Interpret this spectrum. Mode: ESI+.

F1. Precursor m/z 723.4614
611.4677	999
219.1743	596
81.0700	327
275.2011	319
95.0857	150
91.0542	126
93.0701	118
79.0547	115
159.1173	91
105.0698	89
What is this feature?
Fragments with one fitting formula: 159.1173 C12H15+, 105.0698 C8H9+, 95.0857 C7H11+, 93.0701 C7H9+, 91.0542 C7H7+, 81.0700 C6H9+, 79.0547 C6H7+. Formula: undetermined. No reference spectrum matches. Retention 437 s.

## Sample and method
Organism or sample type: Cucumis melo and Bacillus subtilis
Mass spectrometer: Q Exactive
Preparation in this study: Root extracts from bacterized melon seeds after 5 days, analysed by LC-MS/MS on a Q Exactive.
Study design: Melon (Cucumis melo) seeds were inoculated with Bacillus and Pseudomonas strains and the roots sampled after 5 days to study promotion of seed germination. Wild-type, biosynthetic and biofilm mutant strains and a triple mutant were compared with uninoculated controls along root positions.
Setting: root position: inicio
Material: seed root
Strain: FZB42
Time: 5 days
Dataset: Bacterized roots 3
Accession: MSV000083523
